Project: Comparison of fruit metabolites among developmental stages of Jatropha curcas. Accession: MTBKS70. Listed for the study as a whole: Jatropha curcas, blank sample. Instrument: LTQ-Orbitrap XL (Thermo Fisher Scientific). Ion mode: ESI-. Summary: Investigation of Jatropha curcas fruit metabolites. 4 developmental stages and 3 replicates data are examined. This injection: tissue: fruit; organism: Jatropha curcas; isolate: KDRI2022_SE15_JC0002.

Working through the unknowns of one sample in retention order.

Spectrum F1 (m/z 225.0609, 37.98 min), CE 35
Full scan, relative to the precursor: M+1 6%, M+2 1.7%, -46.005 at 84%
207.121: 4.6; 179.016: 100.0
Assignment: Ion formula probably C7H13O8-. Much of the strong signal is not assigned to this ion.

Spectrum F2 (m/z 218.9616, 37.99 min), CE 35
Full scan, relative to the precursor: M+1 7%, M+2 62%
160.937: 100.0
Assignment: Ion C8H5Cl2O3-, likely [M-H]- of C8H6Cl2O3; structure open. Much of the strong signal is not assigned to this ion.

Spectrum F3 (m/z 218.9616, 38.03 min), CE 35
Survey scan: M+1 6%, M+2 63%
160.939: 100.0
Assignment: The ion is C8H5Cl2O3-. This scan alone may not settle the call. Much of the strong signal is not assigned to this ion.

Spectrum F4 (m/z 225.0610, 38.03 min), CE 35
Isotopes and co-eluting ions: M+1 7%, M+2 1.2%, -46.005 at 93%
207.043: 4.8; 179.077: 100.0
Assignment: Ion formula probably C7H13O8-. This scan alone may not settle the call. Much of the strong signal is not assigned to this ion.

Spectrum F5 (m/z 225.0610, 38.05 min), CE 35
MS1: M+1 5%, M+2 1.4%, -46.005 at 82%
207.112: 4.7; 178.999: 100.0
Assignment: Ion formula probably C7H13O8-. This scan alone may not settle the call. Much of the strong signal is not assigned to this ion.

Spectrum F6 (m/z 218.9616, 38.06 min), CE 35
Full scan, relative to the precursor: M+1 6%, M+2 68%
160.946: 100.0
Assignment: Ion formula probably C8H5Cl2O3-. This scan alone may not settle the call. Much of the strong signal is not assigned to this ion.

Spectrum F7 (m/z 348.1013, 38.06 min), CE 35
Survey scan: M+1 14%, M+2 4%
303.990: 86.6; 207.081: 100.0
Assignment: Ion formula probably C16H18N3O4S-. This scan alone may not settle the call.

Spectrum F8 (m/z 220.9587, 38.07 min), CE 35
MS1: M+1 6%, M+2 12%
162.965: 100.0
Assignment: The ion is C8H5Cl2O3-. What was isolated is the M+2 isotope of that ion.

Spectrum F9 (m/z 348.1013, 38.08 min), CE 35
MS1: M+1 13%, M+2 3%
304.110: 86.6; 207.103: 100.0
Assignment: [M-H]- of C16H19N3O4S; a weak lead is Ampicillin, CC1(C)SC2C(NC(=O)C(N)c3ccccc3)C(=O)N2C1C(=O)O or something close to it. This scan alone may not settle the call. (p = 0.56).
Possible structures for C16H19N3O4S [M-H]- (probability): Ampicillin, CC1(C)SC2C(NC(=O)C(N)c3ccccc3)C(=O)N2C1C(=O)O, p=0.56; CC1(C)SC2CN(NC(=O)Cc3ccccc3)C(=O)N2C1C(=O)O, p=0.06; Penicillin T, CC1(C)SC2C(NC(=O)Cc3ccc(N)cc3)C(=O)N2C1C(=O)O, p=0.06; cephradine, CC1=C(C(=O)O)N2C(=O)C(NC(=O)C(N)C3=CCC=CC3)C2SC1, p=0.04; something else, p=0.28
Fragment ions: 304.110 = C15H18N3O2S- loss of CO2; 207.103 = C12H15O3-

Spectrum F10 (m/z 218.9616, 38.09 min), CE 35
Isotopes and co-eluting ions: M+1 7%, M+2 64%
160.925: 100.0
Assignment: Ion formula probably C8H5Cl2O3-. Much of the strong signal is not assigned to this ion.

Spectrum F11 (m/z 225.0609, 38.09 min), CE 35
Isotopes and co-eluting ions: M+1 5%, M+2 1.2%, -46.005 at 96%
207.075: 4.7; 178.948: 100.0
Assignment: Ion formula probably C7H13O8-. This scan alone may not settle the call. Much of the strong signal is not assigned to this ion.

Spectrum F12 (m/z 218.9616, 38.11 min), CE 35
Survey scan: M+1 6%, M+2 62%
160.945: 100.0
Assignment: Ion formula probably C8H5Cl2O3-. Much of the strong signal is not assigned to this ion.

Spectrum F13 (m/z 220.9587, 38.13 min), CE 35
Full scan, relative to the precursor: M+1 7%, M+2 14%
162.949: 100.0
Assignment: The ion is C8H5Cl2O3-. What was isolated is the M+2 isotope of that ion.

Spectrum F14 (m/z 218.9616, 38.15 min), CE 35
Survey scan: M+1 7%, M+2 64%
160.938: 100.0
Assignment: The ion is C8H5Cl2O3-. This scan alone may not settle the call. Much of the strong signal is not assigned to this ion.

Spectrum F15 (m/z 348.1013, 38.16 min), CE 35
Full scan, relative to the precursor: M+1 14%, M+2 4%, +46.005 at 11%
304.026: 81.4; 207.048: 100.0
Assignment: [M-H]- of C16H19N3O4S; a weak lead is Ampicillin, CC1(C)SC2C(NC(=O)C(N)c3ccccc3)C(=O)N2C1C(=O)O or something close to it. This scan alone may not settle the call. (p = 0.56).
Possible structures for C16H19N3O4S [M-H]- (probability): Ampicillin, CC1(C)SC2C(NC(=O)C(N)c3ccccc3)C(=O)N2C1C(=O)O, p=0.56; CC1(C)SC2CN(NC(=O)Cc3ccccc3)C(=O)N2C1C(=O)O, p=0.06; Penicillin T, CC1(C)SC2C(NC(=O)Cc3ccc(N)cc3)C(=O)N2C1C(=O)O, p=0.06; cephradine, CC1=C(C(=O)O)N2C(=O)C(NC(=O)C(N)C3=CCC=CC3)C2SC1, p=0.04; something else, p=0.28
Fragment ions: 207.048 = C11H11O2S-

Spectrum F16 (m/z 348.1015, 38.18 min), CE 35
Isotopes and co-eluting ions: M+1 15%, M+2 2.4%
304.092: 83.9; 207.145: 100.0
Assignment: Ion formula probably C16H18N3O4S-. This scan alone may not settle the call. Much of the strong signal is not assigned to this ion.

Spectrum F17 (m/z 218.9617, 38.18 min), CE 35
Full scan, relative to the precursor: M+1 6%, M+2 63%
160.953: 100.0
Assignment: Tentatively 2,4-Dichlorophenoxyacetic acid, O=C(O)COc1ccc(Cl)cc1Cl (C8H6Cl2O3, [M-H]-). Much of the strong signal is not assigned to this ion.

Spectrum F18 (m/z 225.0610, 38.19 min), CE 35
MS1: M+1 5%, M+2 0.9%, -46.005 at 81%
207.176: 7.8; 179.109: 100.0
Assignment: Ion formula probably C7H13O8-. This scan alone may not settle the call. Much of the strong signal is not assigned to this ion.

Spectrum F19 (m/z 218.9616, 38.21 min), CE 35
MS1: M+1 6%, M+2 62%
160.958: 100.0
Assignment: The ion is C8H5Cl2O3-. Much of the strong signal is not assigned to this ion.

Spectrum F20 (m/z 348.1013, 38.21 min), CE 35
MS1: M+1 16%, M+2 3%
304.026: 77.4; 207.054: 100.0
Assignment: [M-H]- of C16H19N3O4S; a weak lead is Ampicillin, CC1(C)SC2C(NC(=O)C(N)c3ccccc3)C(=O)N2C1C(=O)O or something close to it. This scan alone may not settle the call. (p = 0.56).
Possible structures for C16H19N3O4S [M-H]- (probability): Ampicillin, CC1(C)SC2C(NC(=O)C(N)c3ccccc3)C(=O)N2C1C(=O)O, p=0.56; CC1(C)SC2CN(NC(=O)Cc3ccccc3)C(=O)N2C1C(=O)O, p=0.06; Penicillin T, CC1(C)SC2C(NC(=O)Cc3ccc(N)cc3)C(=O)N2C1C(=O)O, p=0.06; cephradine, CC1=C(C(=O)O)N2C(=O)C(NC(=O)C(N)C3=CCC=CC3)C2SC1, p=0.04; something else, p=0.28

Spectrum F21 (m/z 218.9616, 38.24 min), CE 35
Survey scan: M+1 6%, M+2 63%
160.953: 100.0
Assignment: Ion formula probably C8H5Cl2O3-. Much of the strong signal is not assigned to this ion.

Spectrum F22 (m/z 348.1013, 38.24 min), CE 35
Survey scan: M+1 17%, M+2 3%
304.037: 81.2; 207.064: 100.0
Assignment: [M-H]- of C16H19N3O4S; a weak lead is Ampicillin, CC1(C)SC2C(NC(=O)C(N)c3ccccc3)C(=O)N2C1C(=O)O or something close to it. This scan alone may not settle the call. (p = 0.56).
Possible structures for C16H19N3O4S [M-H]- (probability): Ampicillin, CC1(C)SC2C(NC(=O)C(N)c3ccccc3)C(=O)N2C1C(=O)O, p=0.56; CC1(C)SC2CN(NC(=O)Cc3ccccc3)C(=O)N2C1C(=O)O, p=0.06; Penicillin T, CC1(C)SC2C(NC(=O)Cc3ccc(N)cc3)C(=O)N2C1C(=O)O, p=0.06; cephradine, CC1=C(C(=O)O)N2C(=O)C(NC(=O)C(N)C3=CCC=CC3)C2SC1, p=0.04; something else, p=0.28
Fragment ions: 304.037 = C13H10N3O4S- loss of C3H8

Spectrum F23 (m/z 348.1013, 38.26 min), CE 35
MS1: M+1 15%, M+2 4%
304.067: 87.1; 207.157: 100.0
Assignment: Ion formula probably C16H18N3O4S-. This scan alone may not settle the call. Much of the strong signal is not assigned to this ion.

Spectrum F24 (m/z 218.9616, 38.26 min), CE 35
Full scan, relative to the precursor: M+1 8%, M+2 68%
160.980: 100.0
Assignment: Ion formula probably C8H5Cl2O3-. Much of the strong signal is not assigned to this ion.

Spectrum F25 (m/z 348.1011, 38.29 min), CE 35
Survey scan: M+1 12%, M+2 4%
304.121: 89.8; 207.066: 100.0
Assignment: [M-H]- of C16H19N3O4S; a weak lead is Ampicillin, CC1(C)SC2C(NC(=O)C(N)c3ccccc3)C(=O)N2C1C(=O)O or something close to it. This scan alone may not settle the call. (p = 0.56).
Possible structures for C16H19N3O4S [M-H]- (probability): Ampicillin, CC1(C)SC2C(NC(=O)C(N)c3ccccc3)C(=O)N2C1C(=O)O, p=0.56; CC1(C)SC2CN(NC(=O)Cc3ccccc3)C(=O)N2C1C(=O)O, p=0.06; Penicillin T, CC1(C)SC2C(NC(=O)Cc3ccc(N)cc3)C(=O)N2C1C(=O)O, p=0.06; cephradine, CC1=C(C(=O)O)N2C(=O)C(NC(=O)C(N)C3=CCC=CC3)C2SC1, p=0.04; something else, p=0.28
Fragment ions: 207.066 = C11H11O4-

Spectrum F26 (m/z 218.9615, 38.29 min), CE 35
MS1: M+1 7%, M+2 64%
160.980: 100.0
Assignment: Ion formula probably C8H5Cl2O3-. Much of the strong signal is not assigned to this ion.

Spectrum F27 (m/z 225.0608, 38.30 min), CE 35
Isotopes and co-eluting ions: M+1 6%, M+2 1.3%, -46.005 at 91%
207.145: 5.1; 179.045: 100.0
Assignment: Ion formula probably C7H13O8-. This scan alone may not settle the call. Much of the strong signal is not assigned to this ion.

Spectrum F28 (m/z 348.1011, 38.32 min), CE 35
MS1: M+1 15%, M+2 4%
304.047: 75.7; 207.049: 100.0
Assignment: [M-H]- of C16H19N3O4S; a weak lead is Ampicillin, CC1(C)SC2C(NC(=O)C(N)c3ccccc3)C(=O)N2C1C(=O)O or something close to it. This scan alone may not settle the call. (p = 0.68).
Possible structures for C16H19N3O4S [M-H]- (probability): Ampicillin, CC1(C)SC2C(NC(=O)C(N)c3ccccc3)C(=O)N2C1C(=O)O, p=0.68; Penicillin T, CC1(C)SC2C(NC(=O)Cc3ccc(N)cc3)C(=O)N2C1C(=O)O, p=0.03; something else, p=0.29
Fragment ions: 207.049 = C11H11O2S-

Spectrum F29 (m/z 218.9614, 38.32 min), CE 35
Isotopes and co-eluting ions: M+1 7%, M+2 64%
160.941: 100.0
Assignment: The ion is C8H5Cl2O3-. This scan alone may not settle the call. Much of the strong signal is not assigned to this ion.
